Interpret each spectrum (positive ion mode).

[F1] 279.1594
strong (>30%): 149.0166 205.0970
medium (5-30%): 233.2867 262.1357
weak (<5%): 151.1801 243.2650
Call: Best ion formula, uncertain: C16H23O4+. A better scan would help confirm this. Much of the strong signal is not assigned to this ion. RT 212 s.

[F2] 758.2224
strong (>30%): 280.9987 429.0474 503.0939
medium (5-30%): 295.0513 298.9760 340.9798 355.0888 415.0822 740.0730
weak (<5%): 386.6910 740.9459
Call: Likely siloxane background ion. A better scan would help confirm this. RT 215 s.

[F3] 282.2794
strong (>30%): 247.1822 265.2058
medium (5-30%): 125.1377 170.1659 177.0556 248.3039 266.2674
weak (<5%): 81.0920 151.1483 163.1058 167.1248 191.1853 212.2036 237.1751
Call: Ion formula C18H36NO+; adduct and structure open. A better scan would help confirm this. Much of the strong signal is not assigned to this ion. RT 216 s.

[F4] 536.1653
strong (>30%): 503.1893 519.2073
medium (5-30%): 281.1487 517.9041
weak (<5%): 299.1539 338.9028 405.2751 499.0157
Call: Likely siloxane background ion. A better scan would help confirm this. RT 224 s.

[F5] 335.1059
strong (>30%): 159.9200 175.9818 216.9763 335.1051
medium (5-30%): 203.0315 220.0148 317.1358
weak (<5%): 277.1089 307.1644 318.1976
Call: Ion formula C16H19N2O4S+; adduct and structure open. A better scan would help confirm this. Much of the strong signal is not assigned to this ion. RT 229 s.

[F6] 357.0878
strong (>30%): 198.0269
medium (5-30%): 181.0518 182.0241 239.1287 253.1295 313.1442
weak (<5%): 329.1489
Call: Ion formula C16H18N2NaO4S+; adduct and structure open. A better scan would help confirm this. RT 230 s.

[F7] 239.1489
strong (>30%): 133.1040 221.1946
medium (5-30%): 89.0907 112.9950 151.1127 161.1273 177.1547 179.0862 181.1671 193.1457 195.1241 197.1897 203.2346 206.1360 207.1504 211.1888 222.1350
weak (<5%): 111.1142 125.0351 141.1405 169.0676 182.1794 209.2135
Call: Ion formula C10H23O6+; adduct and structure open. A better scan would help confirm this. Much of the strong signal is not assigned to this ion. RT 241 s.

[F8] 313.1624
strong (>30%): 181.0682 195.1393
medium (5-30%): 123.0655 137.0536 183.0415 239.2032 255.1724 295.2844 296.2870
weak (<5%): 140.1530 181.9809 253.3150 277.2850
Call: Best ion formula, uncertain: C14H26NaO6+. A better scan would help confirm this. RT 243 s.

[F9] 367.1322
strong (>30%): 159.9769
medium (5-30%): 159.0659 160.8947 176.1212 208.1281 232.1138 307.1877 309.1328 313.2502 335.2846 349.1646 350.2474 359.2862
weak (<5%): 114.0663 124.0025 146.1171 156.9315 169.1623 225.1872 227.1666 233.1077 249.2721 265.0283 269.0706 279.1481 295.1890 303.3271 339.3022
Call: Ion formula C17H23N2O5S+; adduct and structure open. A better scan would help confirm this. Much of the strong signal is not assigned to this ion. RT 245 s.

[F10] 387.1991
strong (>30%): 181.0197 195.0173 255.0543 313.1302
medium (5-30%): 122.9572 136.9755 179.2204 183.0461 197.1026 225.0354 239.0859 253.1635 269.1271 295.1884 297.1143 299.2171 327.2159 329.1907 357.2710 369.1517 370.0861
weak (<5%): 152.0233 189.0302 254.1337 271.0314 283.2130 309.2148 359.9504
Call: Best ion formula, uncertain: C17H32NaO8+. A better scan would help confirm this. Much of the strong signal is not assigned to this ion. RT 257 s.

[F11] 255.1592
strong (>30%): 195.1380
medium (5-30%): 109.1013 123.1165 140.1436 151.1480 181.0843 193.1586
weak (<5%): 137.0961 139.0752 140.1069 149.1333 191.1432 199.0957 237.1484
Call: C14H23O4+; most likely C14H22O4 as [M+H]+. No structure assigned. RT 257 s.
Fragment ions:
- 109.1013 C8H13+
- 123.1165 C9H15+
- 151.1480 C11H19+
- 193.1586 C13H21O+ (loss of CH2O3)
- 195.1380 C12H19O2+ (loss of C2H4O2)
- 237.1484 C14H21O3+ (loss of H2O)

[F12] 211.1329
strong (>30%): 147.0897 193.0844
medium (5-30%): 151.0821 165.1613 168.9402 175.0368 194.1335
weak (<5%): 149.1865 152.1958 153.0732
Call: Ion formula C12H19O3+; adduct and structure open. A better scan would help confirm this. Much of the strong signal is not assigned to this ion. RT 262 s.

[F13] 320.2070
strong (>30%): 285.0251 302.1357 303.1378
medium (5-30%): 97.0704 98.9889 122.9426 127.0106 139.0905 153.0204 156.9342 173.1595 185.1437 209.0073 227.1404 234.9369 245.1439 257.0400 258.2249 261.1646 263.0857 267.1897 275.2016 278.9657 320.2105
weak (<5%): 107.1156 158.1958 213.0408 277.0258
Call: Best ion formula, uncertain: C15H30NO6+. A better scan would help confirm this. Much of the strong signal is not assigned to this ion. RT 263 s.

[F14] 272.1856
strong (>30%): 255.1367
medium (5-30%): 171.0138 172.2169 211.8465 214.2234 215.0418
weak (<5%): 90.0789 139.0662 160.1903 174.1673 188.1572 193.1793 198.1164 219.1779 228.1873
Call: Best ion formula, uncertain: C14H26NO4+. A better scan would help confirm this. Much of the strong signal is not assigned to this ion. RT 267 s.

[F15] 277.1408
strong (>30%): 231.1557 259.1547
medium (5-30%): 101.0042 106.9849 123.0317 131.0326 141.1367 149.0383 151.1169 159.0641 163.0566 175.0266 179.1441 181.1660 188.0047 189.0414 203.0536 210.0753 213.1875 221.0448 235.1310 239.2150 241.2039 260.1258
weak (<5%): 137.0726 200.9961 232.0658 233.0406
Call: Best ion formula, uncertain: C14H22NaO4+. A better scan would help confirm this. Much of the strong signal is not assigned to this ion. RT 270 s.

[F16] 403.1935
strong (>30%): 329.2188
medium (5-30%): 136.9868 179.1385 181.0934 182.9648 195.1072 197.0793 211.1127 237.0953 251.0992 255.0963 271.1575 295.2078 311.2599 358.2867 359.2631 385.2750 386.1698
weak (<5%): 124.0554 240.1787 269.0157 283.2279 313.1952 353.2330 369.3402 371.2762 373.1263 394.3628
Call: Best ion formula, uncertain: C17H32NaO9+. A better scan would help confirm this. Much of the strong signal is not assigned to this ion. RT 271 s.

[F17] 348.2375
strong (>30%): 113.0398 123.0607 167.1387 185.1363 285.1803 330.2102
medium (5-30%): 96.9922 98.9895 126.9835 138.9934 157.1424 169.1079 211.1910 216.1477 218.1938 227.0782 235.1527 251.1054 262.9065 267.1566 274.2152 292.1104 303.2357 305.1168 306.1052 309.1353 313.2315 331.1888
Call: Best ion formula, uncertain: C17H34NO6+. A better scan would help confirm this. Much of the strong signal is not assigned to this ion. RT 275 s.

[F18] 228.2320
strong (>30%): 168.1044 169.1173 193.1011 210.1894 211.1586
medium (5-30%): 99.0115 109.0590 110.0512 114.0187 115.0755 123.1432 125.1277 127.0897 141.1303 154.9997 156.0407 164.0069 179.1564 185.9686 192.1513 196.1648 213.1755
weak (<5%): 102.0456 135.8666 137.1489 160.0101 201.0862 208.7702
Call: Best ion formula, uncertain: C14H30NO+. Much of the strong signal is not assigned to this ion. RT 276 s.

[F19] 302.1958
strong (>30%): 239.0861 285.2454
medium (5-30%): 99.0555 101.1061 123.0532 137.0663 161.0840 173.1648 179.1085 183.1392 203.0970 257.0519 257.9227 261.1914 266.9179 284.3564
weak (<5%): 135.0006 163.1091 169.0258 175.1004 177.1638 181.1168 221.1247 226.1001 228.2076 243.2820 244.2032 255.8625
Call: Best ion formula, uncertain: C15H28NO5+. A better scan would help confirm this. Much of the strong signal is not assigned to this ion. RT 278 s.

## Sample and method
Species: Homo sapiens
Instrument: LTQ Orbitrap Velos
Preparation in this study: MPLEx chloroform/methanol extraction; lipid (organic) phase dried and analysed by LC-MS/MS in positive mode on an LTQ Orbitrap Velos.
Sample: material: Calu-3 2B4 cells; method: lipidomics, positive mode; time: 0 hours; treatment: MERS-CoV delta35 mutant infection
Dataset: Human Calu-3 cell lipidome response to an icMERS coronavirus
